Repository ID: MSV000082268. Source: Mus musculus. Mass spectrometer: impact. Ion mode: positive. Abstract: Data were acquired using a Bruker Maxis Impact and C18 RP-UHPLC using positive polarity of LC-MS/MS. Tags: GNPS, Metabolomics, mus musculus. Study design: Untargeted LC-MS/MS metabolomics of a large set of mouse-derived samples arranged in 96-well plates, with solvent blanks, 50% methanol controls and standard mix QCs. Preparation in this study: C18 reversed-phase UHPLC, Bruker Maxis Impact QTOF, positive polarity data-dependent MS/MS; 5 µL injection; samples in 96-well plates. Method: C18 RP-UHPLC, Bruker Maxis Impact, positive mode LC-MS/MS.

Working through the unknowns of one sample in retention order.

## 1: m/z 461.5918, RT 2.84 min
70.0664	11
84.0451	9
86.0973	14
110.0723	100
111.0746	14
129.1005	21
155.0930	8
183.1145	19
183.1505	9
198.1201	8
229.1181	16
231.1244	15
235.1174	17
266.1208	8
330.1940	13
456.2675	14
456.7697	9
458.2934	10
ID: Fragments with one fitting formula: 86.0973 C5H12N+, 84.0451 C4H6NO+, 70.0664 C4H8N+. Formula: undetermined. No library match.

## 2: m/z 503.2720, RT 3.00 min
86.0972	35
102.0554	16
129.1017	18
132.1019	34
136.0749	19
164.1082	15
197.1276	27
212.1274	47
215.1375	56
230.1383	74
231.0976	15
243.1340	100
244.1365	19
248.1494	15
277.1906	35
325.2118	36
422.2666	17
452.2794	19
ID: Likely formula C22H38N4O9 ([M+H]+, ion C22H39N4O9+). Class: Polypeptides. This scan alone may not settle the call.
Peak assignments: 325.2118 C17H29N2O4+; 277.1906 C16H25N2O2+; 248.1494 C11H22NO5+; 243.1340 C11H19N2O4+; 231.0976 C9H15N2O5+; 230.1383 C11H20NO4+; 215.1375 C10H19N2O3+; 212.1274 C11H18NO3+; 197.1276 C10H17N2O2+; 164.1082 C10H14NO+; 136.0749 C8H10NO+; 132.1019 C6H14NO2+; 102.0554 C4H8NO2+; 86.0972 C5H12N+
Structure candidates for C22H38N4O9 [M+H]+, most likely first: CC(C)CC(N)C(=O)NC(CCC(=O)O)C(=O)NC(CCC(=O)O)C(=O)NC(CC(C)C)C(=O)O 22%; none of these 78%

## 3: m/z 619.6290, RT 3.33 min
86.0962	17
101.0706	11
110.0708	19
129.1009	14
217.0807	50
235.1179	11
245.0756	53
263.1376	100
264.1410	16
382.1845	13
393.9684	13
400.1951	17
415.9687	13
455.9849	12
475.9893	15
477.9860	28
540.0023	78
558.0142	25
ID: Fragments with one fitting formula: 101.0706 C4H9N2O+, 86.0962 C5H12N+. Commonly read as 86.0962 (leucine or isoleucine immonium), though other structures fit. Formula: undetermined. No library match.
